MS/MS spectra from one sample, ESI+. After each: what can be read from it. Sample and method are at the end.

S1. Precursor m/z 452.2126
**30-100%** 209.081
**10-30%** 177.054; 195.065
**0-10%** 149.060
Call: [M+NH4]+ of C19H30O11; a weak lead is 7-O-Ethylmorroniside, CCOC1CC2C(C(=O)OC)=COC(OC3OC(CO)C(O)C(O)C3O)C2C(C)O1 or something close to it. (p = 0.51). RT = 2.8 min.
Annotated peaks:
- m/z 149.060 C9H9O2+
- m/z 177.054 C10H9O3+
- m/z 195.065 C10H11O4+
- m/z 209.081 C11H13O4+
Ranked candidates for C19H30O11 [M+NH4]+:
- 7-O-Ethylmorroniside, CCOC1CC2C(C(=O)OC)=COC(OC3OC(CO)C(O)C(O)C3O)C2C(C)O1 0.36
- Secologanin dimethyl acetal, C=CC1C(OC2OC(CO)C(O)C(O)C2O)OC=C(C(=O)OC)C1CC(OC)OC 0.04
- CCOC1CC(C)(O)C2C(OC3OC(CO)C(O)C(O)C3O)OC=C(C(=O)OC)C12 (in silico) 0.04
- CCOC1(C)CC(O)C2C(C(=O)OC)=COC(OC3OC(CO)C(O)C(O)C3O)C21 (in silico) 0.03
- something else 0.53

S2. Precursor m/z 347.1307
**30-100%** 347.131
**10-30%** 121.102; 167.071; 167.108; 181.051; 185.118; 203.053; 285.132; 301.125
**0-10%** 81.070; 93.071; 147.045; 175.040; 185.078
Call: Losses from the precursor: CH2O2 to 301.125, C6H10O5 to 185.078. By mass alone: 167.071 C9H11O3+, 121.102 C9H13+, 81.070 C6H9+. RT = 2.6 min

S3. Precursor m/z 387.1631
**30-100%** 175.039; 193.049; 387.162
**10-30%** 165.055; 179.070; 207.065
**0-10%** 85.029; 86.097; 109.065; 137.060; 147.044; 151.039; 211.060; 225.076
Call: By mass alone: 109.065 C7H9O+, 86.097 C5H12N+. RT = 2.6 min

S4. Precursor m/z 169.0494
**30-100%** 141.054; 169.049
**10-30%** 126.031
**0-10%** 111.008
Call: Tentatively 2,6-Dimethoxyquinone, COC1=CC(=O)C=C(OC)C1=O (C8H8O4, [M+H]+). (p = 0.51). RT = 2.6 min.
Annotated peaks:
- m/z 111.008 C5H3O3+
- m/z 126.031 C6H6O3+•
- m/z 141.054 C7H9O3+
- m/z 169.049 C8H9O4+ (precursor)
Ranked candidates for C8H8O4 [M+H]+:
- 2,6-Dimethoxyquinone, COC1=CC(=O)C=C(OC)C1=O 0.51
- 3-methoxy-6-methylcyclohex-5-ene-1,2,4-trione, COC1C(=O)C=C(C)C(=O)C1=O 0.06
- something else 0.43

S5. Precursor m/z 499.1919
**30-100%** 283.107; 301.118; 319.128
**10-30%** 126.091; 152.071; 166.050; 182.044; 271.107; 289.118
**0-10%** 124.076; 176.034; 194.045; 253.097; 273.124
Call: Likely formula C22H30N2O11 ([M+H]+, ion C22H31N2O11+). (p = 0.85). RT = 2.7 min.
Annotated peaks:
- m/z 124.076 C7H10NO+
- m/z 126.091 C7H12NO+
- m/z 152.071 C8H10NO2+
- m/z 166.050 C8H8NO3+
- m/z 176.034 C9H6NO3+
- m/z 182.044 C8H8NO4+
- m/z 194.045 C9H8NO4+
- m/z 253.097 C15H13N2O2+
- m/z 271.107 C15H15N2O3+
- m/z 273.124 C15H17N2O3+
- m/z 289.118 C15H17N2O4+
- m/z 301.118 C16H17N2O4+
- m/z 319.128 C16H19N2O5+

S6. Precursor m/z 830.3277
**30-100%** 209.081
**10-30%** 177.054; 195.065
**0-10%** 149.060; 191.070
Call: Likely formula C17H26O11 ([2M+NH4]+, ion C34H56NO22+). This ion alone may not settle the call. (p = 0.88). RT = 2.9 min.
Annotated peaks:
- m/z 149.060 C9H9O2+
- m/z 177.054 C10H9O3+
- m/z 195.065 C10H11O4+
- m/z 209.081 C11H13O4+

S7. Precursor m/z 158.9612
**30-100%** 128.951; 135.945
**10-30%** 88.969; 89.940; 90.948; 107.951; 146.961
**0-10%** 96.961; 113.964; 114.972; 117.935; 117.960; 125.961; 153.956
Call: Likely inorganic or metal-containing ion. (p = 0.80). RT = 2.6 min

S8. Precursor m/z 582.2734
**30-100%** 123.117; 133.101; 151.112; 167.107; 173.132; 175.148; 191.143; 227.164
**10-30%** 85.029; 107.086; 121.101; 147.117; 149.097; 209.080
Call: Tentative composition C25H44NO14+. This scan alone may not settle the call. (p = 0.63). RT = 2.8 min.
Annotated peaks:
- m/z 85.029 C4H5O2+
- m/z 107.086 C8H11+
- m/z 121.101 C9H13+
- m/z 123.117 C9H15+
- m/z 133.101 C10H13+
- m/z 147.117 C11H15+
- m/z 149.097 C10H13O+
- m/z 151.112 C10H15O+
- m/z 167.107 C10H15O2+
- m/z 173.132 C13H17+
- m/z 175.148 C13H19+
- m/z 191.143 C13H19O+
- m/z 209.080 C11H13O4+
- m/z 227.164 C13H23O3+

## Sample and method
Organism: Stachytarpheta cayennensis
Mass spectrometer: Q Exactive
This injection: latitude and longitude as deposited: 21.64 N, 158.06 W; method: C18 reverse phase, positive mode, Q Exactive; extract: methanol-water (4:1); material: plant
Project: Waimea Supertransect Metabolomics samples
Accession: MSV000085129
